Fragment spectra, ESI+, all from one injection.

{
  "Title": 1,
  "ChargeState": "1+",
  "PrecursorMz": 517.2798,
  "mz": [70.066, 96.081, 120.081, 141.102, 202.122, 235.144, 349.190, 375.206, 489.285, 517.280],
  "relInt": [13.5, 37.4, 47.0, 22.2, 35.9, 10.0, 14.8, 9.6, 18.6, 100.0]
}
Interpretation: Likely formula C30H36N4O4 ([M+H]+, ion C30H37N4O4+). Likely class: Carboxylic acids and derivatives. Confidence 0.89. tR 358 s.
Peak formulas, by exact mass: m/z 517.280 C30H37N4O4+ precursor; m/z 489.285 C29H37N4O3+ loss of CO; m/z 375.206 C24H27N2O2+; m/z 349.190 C22H25N2O2+; m/z 235.144 C13H19N2O2+; m/z 202.122 C13H16NO+; m/z 141.102 C7H13N2O+; m/z 120.081 C8H10N+; m/z 96.081 C6H10N+; m/z 70.066 C4H8N+

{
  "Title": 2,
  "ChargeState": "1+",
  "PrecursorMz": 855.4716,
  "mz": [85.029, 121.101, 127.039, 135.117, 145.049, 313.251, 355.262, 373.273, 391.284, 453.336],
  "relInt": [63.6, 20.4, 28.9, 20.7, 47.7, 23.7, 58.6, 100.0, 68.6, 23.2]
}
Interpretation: Ion formula probably C44H71O16+. Confidence 0.77. tR 359 s.
Peak formulas, by exact mass: m/z 453.336 C30H45O3+; m/z 391.284 C24H39O4+; m/z 373.273 C24H37O3+; m/z 355.262 C24H35O2+; m/z 145.049 C6H9O4+; m/z 135.117 C10H15+; m/z 127.039 C6H7O3+; m/z 121.101 C9H13+; m/z 85.029 C4H5O2+

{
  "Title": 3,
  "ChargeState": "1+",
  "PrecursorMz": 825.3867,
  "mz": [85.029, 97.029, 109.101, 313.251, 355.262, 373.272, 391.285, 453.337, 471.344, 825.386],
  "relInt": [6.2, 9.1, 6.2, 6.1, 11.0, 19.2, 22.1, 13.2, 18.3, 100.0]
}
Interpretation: Likely formula C39H62O17 ([M+Na]+, ion C39H62NaO17+). Another ion of the same compound would help confirm this. Confidence 0.72. tR 362 s.
Peak formulas, by exact mass: m/z 825.386 C39H62NaO17+ precursor; m/z 471.344 C28H48NaO4+; m/z 453.337 C30H45O3+; m/z 391.285 C24H39O4+; m/z 109.101 C8H13+; m/z 97.029 C5H5O2+; m/z 85.029 C4H5O2+

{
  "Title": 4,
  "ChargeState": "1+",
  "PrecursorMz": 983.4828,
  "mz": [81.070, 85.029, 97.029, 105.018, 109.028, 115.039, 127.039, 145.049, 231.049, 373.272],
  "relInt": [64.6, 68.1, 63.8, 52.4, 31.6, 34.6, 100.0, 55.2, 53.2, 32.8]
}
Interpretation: Ion formula probably C47H76NaO20+. Another ion of the same compound would help confirm this. Confidence 0.58. tR 363 s.
Peak formulas, by exact mass: m/z 231.049 C9H11O7+; m/z 145.049 C6H9O4+; m/z 127.039 C6H7O3+; m/z 115.039 C5H7O3+; m/z 109.028 C6H5O2+; m/z 105.018 C3H5O4+; m/z 97.029 C5H5O2+; m/z 85.029 C4H5O2+; m/z 81.070 C6H9+

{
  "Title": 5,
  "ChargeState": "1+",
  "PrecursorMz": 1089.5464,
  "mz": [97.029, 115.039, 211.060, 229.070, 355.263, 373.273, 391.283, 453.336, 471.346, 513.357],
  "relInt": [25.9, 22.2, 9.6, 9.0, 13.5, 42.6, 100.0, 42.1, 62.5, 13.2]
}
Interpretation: Likely formula C53H84O23 ([M+H]+, ion C53H85O23+). Likely class: Prenol lipids. Confidence 0.84. tR 364 s.
Peak formulas, by exact mass: m/z 513.357 C32H49O5+; m/z 471.346 C30H47O4+; m/z 453.336 C30H45O3+; m/z 391.283 C24H39O4+; m/z 373.273 C24H37O3+; m/z 355.263 C24H35O2+; m/z 229.070 C10H13O6+; m/z 211.060 C10H11O5+; m/z 115.039 C5H7O3+; m/z 97.029 C5H5O2+

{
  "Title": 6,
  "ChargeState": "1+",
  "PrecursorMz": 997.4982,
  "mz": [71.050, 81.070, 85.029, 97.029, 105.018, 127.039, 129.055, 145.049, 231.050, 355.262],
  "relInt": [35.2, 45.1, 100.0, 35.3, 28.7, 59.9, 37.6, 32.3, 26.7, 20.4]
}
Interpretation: Small ions: 105.018 C3H5O4+, 97.029 C5H5O2+, 85.029 C4H5O2+, 81.070 C6H9+, 71.050 C4H7O+. Formula: undetermined. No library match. tR 365 s.

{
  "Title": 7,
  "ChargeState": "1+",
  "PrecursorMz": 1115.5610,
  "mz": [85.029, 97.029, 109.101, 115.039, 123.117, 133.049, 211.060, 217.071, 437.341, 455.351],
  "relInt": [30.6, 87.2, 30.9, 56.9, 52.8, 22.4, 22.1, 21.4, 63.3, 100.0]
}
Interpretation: Ion formula probably C55H87O23+. Likely class: Prenol lipids. Confidence 0.84. tR 368 s.
Peak formulas, by exact mass: m/z 455.351 C30H47O3+; m/z 437.341 C30H45O2+; m/z 217.071 C9H13O6+; m/z 211.060 C10H11O5+; m/z 133.049 C5H9O4+; m/z 123.117 C9H15+; m/z 115.039 C5H7O3+; m/z 109.101 C8H13+; m/z 97.029 C5H5O2+; m/z 85.029 C4H5O2+

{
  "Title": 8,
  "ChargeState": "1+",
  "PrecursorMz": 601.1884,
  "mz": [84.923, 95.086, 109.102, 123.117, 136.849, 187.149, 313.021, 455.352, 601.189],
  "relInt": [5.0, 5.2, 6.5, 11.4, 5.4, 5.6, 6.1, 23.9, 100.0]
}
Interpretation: The ion is C28H34NaO13+. Another ion of the same compound would help confirm this. tR 370 s.

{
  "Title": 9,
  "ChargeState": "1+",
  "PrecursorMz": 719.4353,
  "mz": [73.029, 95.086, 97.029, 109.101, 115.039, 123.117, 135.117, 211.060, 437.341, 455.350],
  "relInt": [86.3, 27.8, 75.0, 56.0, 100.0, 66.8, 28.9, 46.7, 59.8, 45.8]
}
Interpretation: Likely formula C40H62O11 ([M+H]+, ion C40H63O11+). Confidence 0.85. tR 372 s.
Peak formulas, by exact mass: m/z 455.350 C30H47O3+; m/z 437.341 C30H45O2+; m/z 211.060 C10H11O5+; m/z 135.117 C10H15+; m/z 123.117 C9H15+; m/z 115.039 C5H7O3+; m/z 109.101 C8H13+; m/z 97.029 C5H5O2+; m/z 95.086 C7H11+; m/z 73.029 C3H5O2+

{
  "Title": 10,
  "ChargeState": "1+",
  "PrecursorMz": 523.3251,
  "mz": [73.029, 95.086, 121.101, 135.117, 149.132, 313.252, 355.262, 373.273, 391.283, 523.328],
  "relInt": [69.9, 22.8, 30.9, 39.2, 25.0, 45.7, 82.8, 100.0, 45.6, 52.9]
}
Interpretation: Ion formula probably C29H47O8+. Confidence 0.65. tR 374 s.
Peak formulas, by exact mass: m/z 523.328 C29H47O8+ precursor; m/z 391.283 C24H39O4+; m/z 373.273 C24H37O3+; m/z 355.262 C24H35O2+; m/z 313.252 C22H33O+; m/z 149.132 C11H17+; m/z 135.117 C10H15+; m/z 121.101 C9H13+; m/z 95.086 C7H11+; m/z 73.029 C3H5O2+

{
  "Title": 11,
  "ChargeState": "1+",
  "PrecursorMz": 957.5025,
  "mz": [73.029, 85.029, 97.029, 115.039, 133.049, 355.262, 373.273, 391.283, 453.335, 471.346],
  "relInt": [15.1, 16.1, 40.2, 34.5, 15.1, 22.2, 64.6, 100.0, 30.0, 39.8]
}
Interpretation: Likely formula C48H76O19 ([M+H]+, ion C48H77O19+). Confidence 0.77. tR 375 s.
Peak formulas, by exact mass: m/z 471.346 C30H47O4+; m/z 453.335 C30H45O3+; m/z 391.283 C24H39O4+; m/z 373.273 C24H37O3+; m/z 355.262 C24H35O2+; m/z 133.049 C5H9O4+; m/z 115.039 C5H7O3+; m/z 97.029 C5H5O2+; m/z 85.029 C4H5O2+; m/z 73.029 C3H5O2+

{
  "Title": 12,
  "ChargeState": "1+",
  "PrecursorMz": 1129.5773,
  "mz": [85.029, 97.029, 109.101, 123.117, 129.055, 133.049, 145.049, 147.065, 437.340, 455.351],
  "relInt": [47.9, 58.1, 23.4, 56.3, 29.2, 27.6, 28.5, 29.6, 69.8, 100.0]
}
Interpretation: Ion formula probably C56H89O23+. Likely class: Prenol lipids. Confidence 0.79. tR 377 s.
Peak formulas, by exact mass: m/z 455.351 C30H47O3+; m/z 437.340 C30H45O2+; m/z 147.065 C6H11O4+; m/z 145.049 C6H9O4+; m/z 133.049 C5H9O4+; m/z 129.055 C6H9O3+; m/z 123.117 C9H15+; m/z 109.101 C8H13+; m/z 97.029 C5H5O2+; m/z 85.029 C4H5O2+

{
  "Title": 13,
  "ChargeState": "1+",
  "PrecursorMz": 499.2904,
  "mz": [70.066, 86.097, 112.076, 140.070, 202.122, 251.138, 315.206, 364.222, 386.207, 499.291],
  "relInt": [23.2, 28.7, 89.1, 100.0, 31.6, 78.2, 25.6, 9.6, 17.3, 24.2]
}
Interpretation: Likely formula C27H38N4O5 ([M+H]+, ion C27H39N4O5+). Likely class: Polypeptides. Confidence 0.89. tR 380 s.
Peak formulas, by exact mass: m/z 499.291 C27H39N4O5+ precursor; m/z 386.207 C21H28N3O4+; m/z 364.222 C19H30N3O4+; m/z 315.206 C19H27N2O2+; m/z 251.138 C13H19N2O3+; m/z 202.122 C13H16NO+; m/z 140.070 C7H10NO2+; m/z 112.076 C6H10NO+; m/z 86.097 C5H12N+; m/z 70.066 C4H8N+
Ranked candidates for C27H38N4O5 [M+H]+: CC(=O)N1CCCC1C(=O)NC1C(=O)NC(CC(C)C)C(=O)NC=Cc2ccc(cc2)OC1C(C)C (in silico): 0.15; CCC(C)C1NC(=O)C(NC(=O)C2CCCN2C(C)=O)C(C(C)C)Oc2ccc(cc2)C=CNC1=O (in silico): 0.07; not listed: 0.78

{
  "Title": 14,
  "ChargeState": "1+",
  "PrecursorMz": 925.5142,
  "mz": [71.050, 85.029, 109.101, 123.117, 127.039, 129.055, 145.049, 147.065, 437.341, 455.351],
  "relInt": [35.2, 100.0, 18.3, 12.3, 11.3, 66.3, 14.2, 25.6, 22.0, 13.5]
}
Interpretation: Ion formula probably C48H77O17+. Confidence 0.77. tR 383 s.
Peak formulas, by exact mass: m/z 455.351 C30H47O3+; m/z 437.341 C30H45O2+; m/z 147.065 C6H11O4+; m/z 145.049 C6H9O4+; m/z 129.055 C6H9O3+; m/z 127.039 C6H7O3+; m/z 123.117 C9H15+; m/z 109.101 C8H13+; m/z 85.029 C4H5O2+; m/z 71.050 C4H7O+

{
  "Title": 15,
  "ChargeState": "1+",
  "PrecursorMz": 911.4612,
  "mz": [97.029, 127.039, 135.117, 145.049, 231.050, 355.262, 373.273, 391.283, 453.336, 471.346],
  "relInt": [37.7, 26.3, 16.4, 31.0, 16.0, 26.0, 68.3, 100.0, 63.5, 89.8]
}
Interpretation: Small ions: 135.117 C10H15+, 97.029 C5H5O2+. Formula: undetermined. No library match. tR 387 s.

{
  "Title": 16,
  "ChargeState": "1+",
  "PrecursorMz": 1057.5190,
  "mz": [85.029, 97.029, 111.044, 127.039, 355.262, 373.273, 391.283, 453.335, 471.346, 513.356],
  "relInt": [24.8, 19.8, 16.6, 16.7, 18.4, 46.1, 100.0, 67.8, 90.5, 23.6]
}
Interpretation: Ion formula probably C52H81O22+. Confidence 0.83. tR 389 s.
Peak formulas, by exact mass: m/z 513.356 C32H49O5+; m/z 471.346 C30H47O4+; m/z 453.335 C30H45O3+; m/z 391.283 C24H39O4+; m/z 373.273 C24H37O3+; m/z 355.262 C24H35O2+; m/z 127.039 C6H7O3+; m/z 111.044 C6H7O2+; m/z 97.029 C5H5O2+; m/z 85.029 C4H5O2+

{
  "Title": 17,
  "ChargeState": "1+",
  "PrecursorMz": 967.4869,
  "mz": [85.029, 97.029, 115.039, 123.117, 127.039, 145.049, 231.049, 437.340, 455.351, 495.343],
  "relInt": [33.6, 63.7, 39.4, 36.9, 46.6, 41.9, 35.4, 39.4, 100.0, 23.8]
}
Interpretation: Ion formula probably C47H76NaO19+. Another ion of the same compound would help confirm this. Confidence 0.82. tR 399 s.
Peak formulas, by exact mass: m/z 495.343 C30H48NaO4+; m/z 231.049 C9H11O7+; m/z 145.049 C6H9O4+; m/z 127.039 C6H7O3+; m/z 123.117 C9H15+; m/z 115.039 C5H7O3+; m/z 97.029 C5H5O2+; m/z 85.029 C4H5O2+

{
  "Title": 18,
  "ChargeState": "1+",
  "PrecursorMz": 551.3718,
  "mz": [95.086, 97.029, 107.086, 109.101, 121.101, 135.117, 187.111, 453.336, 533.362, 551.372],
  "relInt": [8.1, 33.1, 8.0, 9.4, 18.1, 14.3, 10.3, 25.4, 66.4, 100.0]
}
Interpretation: Ion formula probably C35H51O5+. Confidence 0.79. tR 399 s.
Peak formulas, by exact mass: m/z 551.372 C35H51O5+ precursor; m/z 533.362 C35H49O4+ loss of H2O; m/z 453.336 C30H45O3+ loss of C5H6O2; m/z 187.111 C13H15O+; m/z 135.117 C10H15+; m/z 121.101 C9H13+; m/z 109.101 C8H13+; m/z 107.086 C8H11+; m/z 97.029 C5H5O2+; m/z 95.086 C7H11+

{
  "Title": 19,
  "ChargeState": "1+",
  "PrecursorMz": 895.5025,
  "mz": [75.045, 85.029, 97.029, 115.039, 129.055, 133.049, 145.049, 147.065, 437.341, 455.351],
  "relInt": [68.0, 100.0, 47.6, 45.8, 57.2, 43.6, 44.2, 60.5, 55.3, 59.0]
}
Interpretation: Ion formula probably C47H75O16+. Confidence 0.82. tR 400 s.
Peak formulas, by exact mass: m/z 455.351 C30H47O3+; m/z 437.341 C30H45O2+; m/z 147.065 C6H11O4+; m/z 145.049 C6H9O4+; m/z 133.049 C5H9O4+; m/z 129.055 C6H9O3+; m/z 115.039 C5H7O3+; m/z 97.029 C5H5O2+; m/z 85.029 C4H5O2+; m/z 75.045 C3H7O2+

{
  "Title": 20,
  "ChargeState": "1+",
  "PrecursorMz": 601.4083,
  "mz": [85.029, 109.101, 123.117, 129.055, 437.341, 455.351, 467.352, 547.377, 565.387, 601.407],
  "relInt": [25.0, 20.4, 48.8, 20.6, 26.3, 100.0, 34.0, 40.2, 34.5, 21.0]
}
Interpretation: Likely formula C36H56O7 ([M+H]+, ion C36H57O7+). Confidence 0.78. tR 401 s.
Peak formulas, by exact mass: m/z 601.407 C36H57O7+ precursor; m/z 565.387 C36H53O5+ loss of 2 H2O; m/z 547.377 C36H51O4+ loss of 3 H2O; m/z 467.352 C31H47O3+; m/z 455.351 C30H47O3+; m/z 437.341 C30H45O2+; m/z 129.055 C6H9O3+; m/z 123.117 C9H15+; m/z 109.101 C8H13+; m/z 85.029 C4H5O2+

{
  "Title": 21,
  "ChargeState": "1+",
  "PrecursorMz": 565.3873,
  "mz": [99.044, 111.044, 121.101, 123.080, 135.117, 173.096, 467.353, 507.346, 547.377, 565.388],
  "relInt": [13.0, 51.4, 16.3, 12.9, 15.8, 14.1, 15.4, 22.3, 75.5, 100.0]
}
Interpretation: Likely formula C36H52O5 ([M+H]+, ion C36H53O5+). Confidence 0.82. tR 402 s.
Peak formulas, by exact mass: m/z 565.388 C36H53O5+ precursor; m/z 547.377 C36H51O4+ loss of H2O; m/z 507.346 C33H47O4+ loss of C3H6O; m/z 467.353 C31H47O3+ loss of C5H6O2; m/z 173.096 C12H13O+; m/z 135.117 C10H15+; m/z 123.080 C8H11O+; m/z 121.101 C9H13+; m/z 111.044 C6H7O2+; m/z 99.044 C5H7O2+

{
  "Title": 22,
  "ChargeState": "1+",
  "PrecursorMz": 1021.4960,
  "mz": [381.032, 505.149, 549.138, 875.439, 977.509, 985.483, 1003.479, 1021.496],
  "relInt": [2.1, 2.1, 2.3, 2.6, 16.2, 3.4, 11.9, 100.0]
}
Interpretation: Ion formula probably C50H78NaO20+. This scan alone may not settle the call. Confidence 0.81. tR 404 s.
Peak formulas, by exact mass: m/z 1021.496 C50H78NaO20+ precursor; m/z 977.509 C49H78NaO18+ loss of CO2; m/z 875.439 C44H68NaO16+

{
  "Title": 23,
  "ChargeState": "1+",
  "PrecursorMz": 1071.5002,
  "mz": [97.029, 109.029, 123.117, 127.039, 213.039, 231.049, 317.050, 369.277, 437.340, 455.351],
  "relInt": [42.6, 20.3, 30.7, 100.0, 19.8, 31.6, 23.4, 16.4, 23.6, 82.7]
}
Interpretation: Ion formula probably C52H79O23+. Confidence 0.60. tR 408 s.
Peak formulas, by exact mass: m/z 455.351 C30H47O3+; m/z 437.340 C30H45O2+; m/z 317.050 C12H13O10+; m/z 231.049 C9H11O7+; m/z 213.039 C9H9O6+; m/z 127.039 C6H7O3+; m/z 123.117 C9H15+; m/z 109.029 C6H5O2+; m/z 97.029 C5H5O2+

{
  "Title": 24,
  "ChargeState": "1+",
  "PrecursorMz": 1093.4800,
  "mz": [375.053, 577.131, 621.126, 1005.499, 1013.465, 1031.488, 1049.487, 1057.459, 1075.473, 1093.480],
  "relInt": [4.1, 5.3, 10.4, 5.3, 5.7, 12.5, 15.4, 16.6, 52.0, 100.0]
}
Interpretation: Neutral losses: H2O to 1075.473, 2 H2O to 1057.459, CO2 to 1049.487. Formula: undetermined. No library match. tR 408 s.

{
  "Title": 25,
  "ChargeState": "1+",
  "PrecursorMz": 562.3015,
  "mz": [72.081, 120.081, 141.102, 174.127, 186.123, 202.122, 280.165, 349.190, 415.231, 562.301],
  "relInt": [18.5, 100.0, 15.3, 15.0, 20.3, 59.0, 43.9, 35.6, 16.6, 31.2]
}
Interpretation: Likely formula C31H39N5O5 ([M+H]+, ion C31H40N5O5+). Confidence 0.74. tR 409 s.
Peak formulas, by exact mass: m/z 562.301 C31H40N5O5+ precursor; m/z 349.190 C22H25N2O2+; m/z 280.165 C14H22N3O3+; m/z 202.122 C13H16NO+; m/z 186.123 C8H16N3O2+; m/z 174.127 C12H16N+; m/z 141.102 C7H13N2O+; m/z 120.081 C8H10N+; m/z 72.081 C4H10N+

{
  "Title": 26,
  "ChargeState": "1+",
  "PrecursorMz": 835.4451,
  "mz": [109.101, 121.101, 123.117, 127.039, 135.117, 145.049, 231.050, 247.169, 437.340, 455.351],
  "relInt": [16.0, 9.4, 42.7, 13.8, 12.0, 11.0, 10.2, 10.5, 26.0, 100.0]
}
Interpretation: Ion formula probably C44H67O15+. Confidence 0.82. tR 414 s.
Peak formulas, by exact mass: m/z 455.351 C30H47O3+; m/z 437.340 C30H45O2+; m/z 247.169 C16H23O2+; m/z 231.050 C9H11O7+; m/z 145.049 C6H9O4+; m/z 135.117 C10H15+; m/z 127.039 C6H7O3+; m/z 123.117 C9H15+; m/z 121.101 C9H13+; m/z 109.101 C8H13+

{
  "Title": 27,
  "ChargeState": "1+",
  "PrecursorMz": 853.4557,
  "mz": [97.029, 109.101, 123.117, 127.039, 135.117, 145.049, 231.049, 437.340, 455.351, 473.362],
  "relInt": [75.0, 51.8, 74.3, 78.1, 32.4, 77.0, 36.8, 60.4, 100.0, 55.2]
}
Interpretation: Likely formula C44H68O16 ([M+H]+, ion C44H69O16+). Confidence 0.76. tR 414 s.
Peak formulas, by exact mass: m/z 473.362 C30H49O4+; m/z 455.351 C30H47O3+; m/z 437.340 C30H45O2+; m/z 231.049 C9H11O7+; m/z 145.049 C6H9O4+; m/z 135.117 C10H15+; m/z 127.039 C6H7O3+; m/z 123.117 C9H15+; m/z 109.101 C8H13+; m/z 97.029 C5H5O2+

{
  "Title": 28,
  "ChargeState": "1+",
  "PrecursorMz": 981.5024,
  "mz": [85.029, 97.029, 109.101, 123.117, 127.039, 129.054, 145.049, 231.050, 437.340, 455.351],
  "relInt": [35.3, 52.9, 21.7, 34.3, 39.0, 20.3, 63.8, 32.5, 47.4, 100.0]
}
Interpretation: Ion formula probably C50H77O19+. This scan alone may not settle the call. Confidence 0.83. tR 414 s.
Peak formulas, by exact mass: m/z 455.351 C30H47O3+; m/z 437.340 C30H45O2+; m/z 231.050 C9H11O7+; m/z 145.049 C6H9O4+; m/z 129.054 C6H9O3+; m/z 127.039 C6H7O3+; m/z 123.117 C9H15+; m/z 109.101 C8H13+; m/z 97.029 C5H5O2+; m/z 85.029 C4H5O2+

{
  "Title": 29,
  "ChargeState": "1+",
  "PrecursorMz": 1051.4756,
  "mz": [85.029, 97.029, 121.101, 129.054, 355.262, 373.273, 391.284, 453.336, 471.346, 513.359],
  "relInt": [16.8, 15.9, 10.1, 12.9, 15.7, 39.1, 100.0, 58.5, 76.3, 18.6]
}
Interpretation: Small ions: 121.101 C9H13+, 97.029 C5H5O2+, 85.029 C4H5O2+. Formula: undetermined. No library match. tR 418 s.

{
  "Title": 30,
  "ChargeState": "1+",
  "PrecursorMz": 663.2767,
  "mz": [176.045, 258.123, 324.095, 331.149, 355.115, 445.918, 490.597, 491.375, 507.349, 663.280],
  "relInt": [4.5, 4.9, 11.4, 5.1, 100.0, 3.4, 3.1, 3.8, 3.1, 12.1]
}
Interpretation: Ion formula probably C35H44NaO11+. Another ion of the same compound would help confirm this. Confidence 0.68. tR 421 s.
Peak formulas, by exact mass: m/z 663.280 C35H44NaO11+ precursor; m/z 355.115 C18H20NaO6+; m/z 331.149 C26H19+; m/z 324.095 C17H17NaO5+•

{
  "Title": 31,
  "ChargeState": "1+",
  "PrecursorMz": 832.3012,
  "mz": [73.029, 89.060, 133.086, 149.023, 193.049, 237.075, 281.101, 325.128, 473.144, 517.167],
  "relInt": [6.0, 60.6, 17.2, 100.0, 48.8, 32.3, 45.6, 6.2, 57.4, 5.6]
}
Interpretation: Likely formula C40H46O18 ([M+NH4]+, ion C40H50NO18+). Confidence 0.83. tR 421 s.
Peak formulas, by exact mass: m/z 473.144 C24H25O10+; m/z 325.128 C16H21O7+; m/z 281.101 C14H17O6+; m/z 237.075 C12H13O5+; m/z 193.049 C10H9O4+; m/z 149.023 C8H5O3+; m/z 133.086 C6H13O3+; m/z 89.060 C4H9O2+; m/z 73.029 C3H5O2+
Ranked candidates for C40H46O18 [M+NH4]+: O=C(OCCOCCO)c1ccc(C(=O)OCCOCCOC(=O)c2ccc(C(=O)OCCOCCOC(=O)c3ccc(C(=O)OCCOCCO)cc3)cc2)cc1: 0.10; O=C(OCCOCCO)c1ccccc1C(=O)OCCOCCOC(=O)c1ccccc1C(=O)OCCOCCOC(=O)c1ccccc1C(=O)OCCOCCO (in silico): 0.06; O=C(OCCOCCOCCO)c1ccccc1C(=O)OCCOC(=O)c1ccccc1C(=O)OCCOC(=O)c1ccccc1C(=O)OCCOCCOCCO (in silico): 0.03; not listed: 0.81

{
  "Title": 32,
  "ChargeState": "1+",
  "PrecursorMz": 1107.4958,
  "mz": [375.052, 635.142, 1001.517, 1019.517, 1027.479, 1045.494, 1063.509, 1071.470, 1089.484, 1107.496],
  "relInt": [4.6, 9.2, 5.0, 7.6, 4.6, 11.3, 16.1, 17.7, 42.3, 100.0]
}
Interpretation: Likely formula C53H80O23 ([M+Na]+, ion C53H80NaO23+). Another ion of the same compound would help confirm this. Confidence 0.75. tR 422 s.
Peak formulas, by exact mass: m/z 1107.496 C53H80NaO23+ precursor; m/z 1089.484 C53H78NaO22+ loss of H2O; m/z 1063.509 C52H80NaO21+ loss of CO2; m/z 1045.494 C52H78NaO20+ loss of CH2O3; m/z 1027.479 C50H75O22+ loss of C3H5NaO; m/z 635.142 C23H32NaO19+; m/z 375.052 C12H16NaO12+

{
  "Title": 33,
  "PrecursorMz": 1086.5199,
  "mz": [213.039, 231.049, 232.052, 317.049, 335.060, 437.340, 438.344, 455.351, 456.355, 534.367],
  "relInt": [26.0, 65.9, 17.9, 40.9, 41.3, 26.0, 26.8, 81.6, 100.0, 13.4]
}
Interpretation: Likely formula C53H80O23 ([M+H]+, ion C53H81O23+). What was isolated is the M+1 isotope of that ion. Confidence 0.75. tR 423 s.

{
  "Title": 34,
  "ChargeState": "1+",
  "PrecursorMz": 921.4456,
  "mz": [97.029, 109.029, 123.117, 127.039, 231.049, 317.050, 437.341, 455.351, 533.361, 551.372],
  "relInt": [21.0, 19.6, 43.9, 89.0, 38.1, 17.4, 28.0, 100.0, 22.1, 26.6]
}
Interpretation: Ion formula probably C45H70NaO18+. Another ion of the same compound would help confirm this. Confidence 0.76. tR 423 s.
Peak formulas, by exact mass: m/z 231.049 C9H11O7+; m/z 127.039 C6H7O3+; m/z 123.117 C9H15+; m/z 109.029 C6H5O2+; m/z 97.029 C5H5O2+

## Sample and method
Organism or sample type: Ceanothus americanus
Acquired on: Orbitrap Fusion
This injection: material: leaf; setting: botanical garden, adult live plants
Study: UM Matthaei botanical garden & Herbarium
Keywords: Plant peptides
MassIVE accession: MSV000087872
